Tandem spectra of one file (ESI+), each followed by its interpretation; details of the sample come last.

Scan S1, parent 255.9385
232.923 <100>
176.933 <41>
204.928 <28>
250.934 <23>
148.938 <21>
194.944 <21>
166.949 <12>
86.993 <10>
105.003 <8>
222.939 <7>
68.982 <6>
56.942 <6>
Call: Likely inorganic or metal-containing ion. Estimated probability 0.80. Energy setting: 53.

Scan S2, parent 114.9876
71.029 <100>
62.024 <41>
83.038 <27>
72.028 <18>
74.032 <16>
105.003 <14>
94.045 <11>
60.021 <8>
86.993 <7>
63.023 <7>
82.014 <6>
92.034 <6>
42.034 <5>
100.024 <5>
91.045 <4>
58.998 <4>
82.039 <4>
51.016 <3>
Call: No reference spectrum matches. Formula: undetermined. Energy setting: 53.

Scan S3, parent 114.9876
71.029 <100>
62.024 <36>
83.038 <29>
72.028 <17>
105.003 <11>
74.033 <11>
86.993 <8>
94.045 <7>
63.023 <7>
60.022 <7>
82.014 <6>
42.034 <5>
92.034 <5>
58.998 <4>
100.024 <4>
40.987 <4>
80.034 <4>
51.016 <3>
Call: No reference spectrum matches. Formula: undetermined. Energy setting: 53.

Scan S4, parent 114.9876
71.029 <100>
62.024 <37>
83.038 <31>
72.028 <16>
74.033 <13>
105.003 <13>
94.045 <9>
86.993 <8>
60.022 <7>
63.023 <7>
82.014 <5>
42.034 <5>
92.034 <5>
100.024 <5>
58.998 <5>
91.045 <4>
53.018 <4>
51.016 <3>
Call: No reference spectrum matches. Formula: undetermined. Energy setting: 53.

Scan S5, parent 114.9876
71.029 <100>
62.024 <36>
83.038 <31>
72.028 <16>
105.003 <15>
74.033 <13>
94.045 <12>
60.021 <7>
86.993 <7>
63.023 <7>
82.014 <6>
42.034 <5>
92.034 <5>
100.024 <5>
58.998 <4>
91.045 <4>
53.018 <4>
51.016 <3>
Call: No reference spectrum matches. Formula: undetermined. Energy setting: 53.

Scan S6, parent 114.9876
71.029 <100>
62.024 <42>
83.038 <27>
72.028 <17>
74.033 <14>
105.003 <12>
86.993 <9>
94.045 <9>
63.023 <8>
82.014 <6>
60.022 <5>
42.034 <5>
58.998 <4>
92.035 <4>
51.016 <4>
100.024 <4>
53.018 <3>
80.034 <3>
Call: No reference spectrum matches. Formula: undetermined. Energy setting: 53.

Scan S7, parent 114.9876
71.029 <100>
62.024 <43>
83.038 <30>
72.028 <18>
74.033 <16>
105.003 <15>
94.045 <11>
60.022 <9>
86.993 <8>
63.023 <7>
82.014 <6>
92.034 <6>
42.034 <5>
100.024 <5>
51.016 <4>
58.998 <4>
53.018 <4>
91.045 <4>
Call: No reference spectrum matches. Formula: undetermined. Energy setting: 53.

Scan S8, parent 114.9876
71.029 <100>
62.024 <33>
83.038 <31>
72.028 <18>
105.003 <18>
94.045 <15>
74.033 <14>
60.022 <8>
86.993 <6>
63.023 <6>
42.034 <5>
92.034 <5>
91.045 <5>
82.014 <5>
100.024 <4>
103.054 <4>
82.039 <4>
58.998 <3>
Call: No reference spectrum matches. Formula: undetermined. Energy setting: 53.

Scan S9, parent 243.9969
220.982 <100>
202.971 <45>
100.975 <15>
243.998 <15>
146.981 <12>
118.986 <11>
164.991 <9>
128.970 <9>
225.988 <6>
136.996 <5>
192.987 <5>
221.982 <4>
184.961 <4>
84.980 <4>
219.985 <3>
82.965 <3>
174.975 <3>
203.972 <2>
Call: Likely inorganic or metal-containing ion. Estimated probability 0.80. Energy setting: 53.

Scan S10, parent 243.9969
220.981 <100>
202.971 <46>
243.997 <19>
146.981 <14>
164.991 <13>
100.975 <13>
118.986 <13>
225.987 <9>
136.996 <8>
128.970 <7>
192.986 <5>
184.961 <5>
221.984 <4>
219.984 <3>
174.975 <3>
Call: Likely inorganic or metal-containing ion. Estimated probability 0.80. Energy setting: 53.

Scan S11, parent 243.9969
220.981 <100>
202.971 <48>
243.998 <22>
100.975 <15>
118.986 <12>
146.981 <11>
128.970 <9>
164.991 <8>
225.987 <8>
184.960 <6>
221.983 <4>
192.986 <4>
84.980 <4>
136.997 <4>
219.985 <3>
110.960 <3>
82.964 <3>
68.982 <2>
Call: Likely inorganic or metal-containing ion. Estimated probability 0.80. Energy setting: 53.

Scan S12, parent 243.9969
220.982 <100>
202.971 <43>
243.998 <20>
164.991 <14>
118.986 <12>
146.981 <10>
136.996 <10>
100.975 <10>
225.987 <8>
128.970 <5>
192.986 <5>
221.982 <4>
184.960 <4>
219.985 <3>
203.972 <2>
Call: Likely inorganic or metal-containing ion. Estimated probability 0.80. Energy setting: 53.

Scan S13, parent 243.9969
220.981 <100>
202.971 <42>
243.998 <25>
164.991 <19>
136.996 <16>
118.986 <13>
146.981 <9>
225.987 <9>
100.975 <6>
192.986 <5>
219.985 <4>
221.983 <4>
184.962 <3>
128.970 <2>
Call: Likely inorganic or metal-containing ion. Estimated probability 0.80. Energy setting: 53.

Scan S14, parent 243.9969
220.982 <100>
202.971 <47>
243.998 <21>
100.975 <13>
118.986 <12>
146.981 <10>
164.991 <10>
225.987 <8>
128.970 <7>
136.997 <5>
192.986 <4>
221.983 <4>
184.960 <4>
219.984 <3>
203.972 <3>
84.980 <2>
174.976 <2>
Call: Likely inorganic or metal-containing ion. Estimated probability 0.80. Energy setting: 53.

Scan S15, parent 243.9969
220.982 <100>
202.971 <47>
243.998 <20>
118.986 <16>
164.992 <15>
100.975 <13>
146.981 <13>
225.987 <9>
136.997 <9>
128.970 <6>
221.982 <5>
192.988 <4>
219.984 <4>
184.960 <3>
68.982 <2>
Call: Likely inorganic or metal-containing ion. Estimated probability 0.80. Energy setting: 53.

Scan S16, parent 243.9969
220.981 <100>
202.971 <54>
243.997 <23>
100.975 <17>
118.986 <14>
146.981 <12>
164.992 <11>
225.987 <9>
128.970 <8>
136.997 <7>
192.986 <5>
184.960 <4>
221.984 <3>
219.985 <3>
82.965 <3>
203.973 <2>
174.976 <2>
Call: Likely inorganic or metal-containing ion. Estimated probability 0.80. Energy setting: 53.

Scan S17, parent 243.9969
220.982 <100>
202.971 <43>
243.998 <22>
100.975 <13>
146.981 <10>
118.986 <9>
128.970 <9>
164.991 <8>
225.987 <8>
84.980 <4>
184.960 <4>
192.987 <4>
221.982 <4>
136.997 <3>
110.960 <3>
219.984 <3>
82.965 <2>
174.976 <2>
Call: Likely inorganic or metal-containing ion. Estimated probability 0.80. Energy setting: 53.

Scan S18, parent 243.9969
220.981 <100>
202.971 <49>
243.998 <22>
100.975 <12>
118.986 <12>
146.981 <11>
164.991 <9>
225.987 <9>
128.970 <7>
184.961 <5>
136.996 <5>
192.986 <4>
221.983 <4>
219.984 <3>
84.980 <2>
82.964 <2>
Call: Likely inorganic or metal-containing ion. Estimated probability 0.80. Energy setting: 53.

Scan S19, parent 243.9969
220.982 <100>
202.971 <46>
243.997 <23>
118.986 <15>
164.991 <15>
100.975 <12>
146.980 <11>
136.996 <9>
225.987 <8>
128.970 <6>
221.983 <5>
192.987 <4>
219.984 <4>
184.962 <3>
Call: Likely inorganic or metal-containing ion. Estimated probability 0.80. Energy setting: 53.

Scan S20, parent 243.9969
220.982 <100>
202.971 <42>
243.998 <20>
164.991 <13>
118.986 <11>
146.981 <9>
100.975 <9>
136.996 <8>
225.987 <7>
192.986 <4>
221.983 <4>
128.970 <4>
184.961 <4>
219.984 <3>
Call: Likely inorganic or metal-containing ion. Estimated probability 0.80. Energy setting: 53.

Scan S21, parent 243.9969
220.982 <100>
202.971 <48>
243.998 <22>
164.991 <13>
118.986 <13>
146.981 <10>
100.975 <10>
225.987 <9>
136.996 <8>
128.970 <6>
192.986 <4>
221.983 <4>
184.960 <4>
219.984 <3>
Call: Likely inorganic or metal-containing ion. Estimated probability 0.80. Energy setting: 53.

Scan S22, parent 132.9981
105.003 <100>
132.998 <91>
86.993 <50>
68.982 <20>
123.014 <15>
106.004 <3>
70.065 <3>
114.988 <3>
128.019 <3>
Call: Probably not a sample metabolite as such: magnesium adduct ion, MgC2H5O5+. Estimated probability 0.97. Energy setting: 53.

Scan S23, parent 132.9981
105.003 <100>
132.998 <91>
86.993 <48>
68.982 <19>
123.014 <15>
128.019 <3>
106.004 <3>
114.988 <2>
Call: Probably not a sample metabolite as such: magnesium adduct ion, MgC2H5O5+. Estimated probability 0.97. Energy setting: 53.

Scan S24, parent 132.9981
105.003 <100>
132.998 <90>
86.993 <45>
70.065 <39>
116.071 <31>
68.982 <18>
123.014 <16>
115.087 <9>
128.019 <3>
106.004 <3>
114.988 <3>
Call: Probably not a sample metabolite as such: magnesium adduct ion, MgC2H5O5+. This scan alone may not settle the call. Estimated probability 0.95. Energy setting: 53.

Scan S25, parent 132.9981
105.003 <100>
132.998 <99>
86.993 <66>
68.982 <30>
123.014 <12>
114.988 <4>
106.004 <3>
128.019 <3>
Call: Probably not a sample metabolite as such: magnesium adduct ion, MgC2H5O5+. Estimated probability 0.97. Energy setting: 53.
